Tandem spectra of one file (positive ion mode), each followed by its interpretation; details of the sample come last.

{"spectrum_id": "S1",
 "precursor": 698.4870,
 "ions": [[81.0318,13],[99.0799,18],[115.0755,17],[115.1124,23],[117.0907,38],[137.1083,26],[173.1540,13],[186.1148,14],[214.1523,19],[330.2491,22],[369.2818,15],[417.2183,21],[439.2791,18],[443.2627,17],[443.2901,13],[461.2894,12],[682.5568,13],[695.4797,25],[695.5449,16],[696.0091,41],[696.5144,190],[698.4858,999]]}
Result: Low-mass fragments fit 173.1540 C10H21O2+, 115.1124 C7H15O+, 115.0755 C6H11O2+. Observed at 8.9 min.

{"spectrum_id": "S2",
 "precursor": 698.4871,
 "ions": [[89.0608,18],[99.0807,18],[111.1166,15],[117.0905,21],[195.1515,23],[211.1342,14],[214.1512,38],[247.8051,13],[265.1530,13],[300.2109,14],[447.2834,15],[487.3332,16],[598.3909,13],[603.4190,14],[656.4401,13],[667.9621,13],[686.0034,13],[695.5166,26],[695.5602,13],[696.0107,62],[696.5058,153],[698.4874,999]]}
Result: Low-mass fragments fit 111.1166 C8H15+, 99.0807 C6H11O+. Observed at 8.9 min.

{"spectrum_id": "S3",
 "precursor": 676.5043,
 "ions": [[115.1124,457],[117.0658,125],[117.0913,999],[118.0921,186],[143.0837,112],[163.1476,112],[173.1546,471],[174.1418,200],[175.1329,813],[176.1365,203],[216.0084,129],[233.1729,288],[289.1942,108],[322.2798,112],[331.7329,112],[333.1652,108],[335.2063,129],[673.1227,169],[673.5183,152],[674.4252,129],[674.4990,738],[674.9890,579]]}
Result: Low-mass fragments fit 163.1476 C12H19+, 117.0913 C6H13O2+, 117.0658 C4H9N2O2+, 115.1124 C7H15O+. Observed at 8.9 min.

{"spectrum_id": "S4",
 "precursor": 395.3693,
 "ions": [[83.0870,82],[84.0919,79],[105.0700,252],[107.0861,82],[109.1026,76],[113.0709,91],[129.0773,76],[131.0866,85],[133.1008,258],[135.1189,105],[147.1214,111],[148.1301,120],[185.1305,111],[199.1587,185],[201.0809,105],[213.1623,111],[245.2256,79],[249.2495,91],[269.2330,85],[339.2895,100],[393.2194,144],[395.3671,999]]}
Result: Tentative composition C29H47+. This scan alone may not settle the call. Observed at 8.9 min.

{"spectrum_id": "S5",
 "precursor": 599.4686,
 "ions": [[99.0817,45],[143.0845,38],[168.1186,41],[186.1300,36],[195.1524,57],[228.1424,35],[251.9349,37],[295.2885,49],[302.7112,45],[317.1722,373],[349.2274,42],[379.2467,36],[394.3510,54],[396.3090,35],[411.3618,999,"C29H47O+"],[412.3674,285],[438.7859,65],[525.3399,45],[525.8879,35],[583.9130,37],[597.4413,36],[597.4922,44]]}
Result: The ion is C38H63O5+. This scan alone may not settle the call. Observed at 9.0 min.

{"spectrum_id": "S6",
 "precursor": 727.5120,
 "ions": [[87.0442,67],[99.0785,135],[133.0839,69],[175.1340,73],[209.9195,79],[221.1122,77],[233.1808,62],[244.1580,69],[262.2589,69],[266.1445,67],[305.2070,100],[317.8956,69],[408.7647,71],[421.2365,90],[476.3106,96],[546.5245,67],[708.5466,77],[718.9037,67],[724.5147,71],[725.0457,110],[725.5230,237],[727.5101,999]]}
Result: Low-mass fragments fit 87.0442 C4H7O2+. Observed at 9.1 min.

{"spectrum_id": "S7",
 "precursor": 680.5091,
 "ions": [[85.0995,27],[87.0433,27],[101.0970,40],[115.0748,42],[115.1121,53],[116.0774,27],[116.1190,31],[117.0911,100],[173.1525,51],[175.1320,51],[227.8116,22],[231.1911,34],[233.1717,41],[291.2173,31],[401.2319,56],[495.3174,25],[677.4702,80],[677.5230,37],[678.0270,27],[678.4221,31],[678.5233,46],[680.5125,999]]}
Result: Low-mass fragments fit 117.0911 C6H13O2+, 115.1121 C7H15O+, 87.0433 C4H7O2+. Observed at 9.0 min.

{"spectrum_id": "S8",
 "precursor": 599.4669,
 "ions": [[215.1479,31],[317.1708,107],[411.3619,999,"C29H47O+"],[412.3646,364],[413.3705,67],[596.9207,69],[597.4658,31]]}
Result: The ion is C38H63O5+. This scan alone may not settle the call. Observed at 9.0 min.

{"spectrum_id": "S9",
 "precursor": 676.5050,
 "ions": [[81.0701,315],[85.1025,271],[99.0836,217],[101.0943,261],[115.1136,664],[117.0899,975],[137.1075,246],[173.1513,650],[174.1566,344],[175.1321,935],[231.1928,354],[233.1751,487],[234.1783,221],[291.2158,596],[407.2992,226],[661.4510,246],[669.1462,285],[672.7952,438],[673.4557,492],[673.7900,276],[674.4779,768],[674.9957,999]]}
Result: Low-mass fragments fit 137.1075 C8H13N2+, 81.0701 C6H9+. Observed at 9.0 min.

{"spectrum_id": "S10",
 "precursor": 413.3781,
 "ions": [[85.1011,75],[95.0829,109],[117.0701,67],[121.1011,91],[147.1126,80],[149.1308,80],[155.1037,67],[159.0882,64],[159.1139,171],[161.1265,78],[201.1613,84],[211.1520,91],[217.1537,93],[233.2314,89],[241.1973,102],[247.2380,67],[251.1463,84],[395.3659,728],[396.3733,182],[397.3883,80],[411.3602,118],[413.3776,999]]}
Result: The ion is C29H49O+. Observed at 8.9 min.

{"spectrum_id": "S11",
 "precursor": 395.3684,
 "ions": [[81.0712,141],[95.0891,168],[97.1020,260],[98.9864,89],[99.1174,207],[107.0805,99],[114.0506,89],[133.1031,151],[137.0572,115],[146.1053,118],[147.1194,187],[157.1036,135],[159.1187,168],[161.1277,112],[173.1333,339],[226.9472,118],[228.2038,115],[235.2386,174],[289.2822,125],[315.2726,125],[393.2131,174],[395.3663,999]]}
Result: Tentative composition C29H47+. This scan alone may not settle the call. Observed at 9.0 min.

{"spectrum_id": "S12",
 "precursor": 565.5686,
 "ions": [[109.0894,36],[112.0373,33],[119.0824,35],[203.1797,34],[237.2035,49],[281.2928,85],[282.2791,999,"C18H36NO+"],[283.2821,140],[299.3091,136],[300.3068,48],[309.3268,175,"C20H41N2+"],[310.3116,757,"C20H40NO+"],[311.3112,180],[312.3119,37],[327.3377,166,"C20H43N2O+"],[396.3625,39],[455.3173,75],[520.4833,54],[521.5028,61,"C33H65N2O2+"],[563.3716,41],[563.4333,90],[565.5650,955,"C36H73N2O2+ (precursor)"]]}
Result: [M+H]+ of C36H72N2O2; probably N-[2-(hexadecanoylamino)ethyl]octadecanamide, CCCCCCCCCCCCCCCCCC(=O)NCCNC(=O)CCCCCCCCCCCCCCC or a near isomer. Likely class: Fatty Acyls. This scan alone may not settle the call. Observed at 8.9 min.
Candidates for C36H72N2O2 [M+H]+, with the chance of each: N-[2-(hexadecanoylamino)ethyl]octadecanamide, CCCCCCCCCCCCCCCCCC(=O)NCCNC(=O)CCCCCCCCCCCCCCC, p=74%; none of these, p=26%

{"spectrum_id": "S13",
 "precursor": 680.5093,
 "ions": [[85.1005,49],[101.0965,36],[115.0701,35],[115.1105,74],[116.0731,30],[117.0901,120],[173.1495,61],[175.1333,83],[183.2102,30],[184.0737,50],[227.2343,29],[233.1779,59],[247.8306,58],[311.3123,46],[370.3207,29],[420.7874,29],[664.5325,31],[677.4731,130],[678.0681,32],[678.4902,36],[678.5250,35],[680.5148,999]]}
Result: Low-mass fragments fit 101.0965 C6H13O+, 85.1005 C6H13+. Observed at 9.0 min.

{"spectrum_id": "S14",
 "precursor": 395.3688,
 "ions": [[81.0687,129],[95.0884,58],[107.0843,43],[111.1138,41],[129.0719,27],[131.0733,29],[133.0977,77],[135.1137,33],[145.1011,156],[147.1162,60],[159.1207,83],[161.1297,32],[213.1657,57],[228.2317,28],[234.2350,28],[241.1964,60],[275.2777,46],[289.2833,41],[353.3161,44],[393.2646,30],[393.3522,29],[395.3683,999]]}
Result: The ion is C29H47+. This scan alone may not settle the call. Observed at 9.1 min.

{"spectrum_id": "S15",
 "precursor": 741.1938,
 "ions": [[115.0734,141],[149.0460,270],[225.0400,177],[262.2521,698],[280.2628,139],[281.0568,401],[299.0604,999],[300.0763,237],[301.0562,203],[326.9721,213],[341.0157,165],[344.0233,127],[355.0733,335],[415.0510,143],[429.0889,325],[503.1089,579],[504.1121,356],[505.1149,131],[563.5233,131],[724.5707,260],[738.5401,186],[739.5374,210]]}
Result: Reads as siloxane background ion. This scan alone may not settle the call. Observed at 8.9 min.
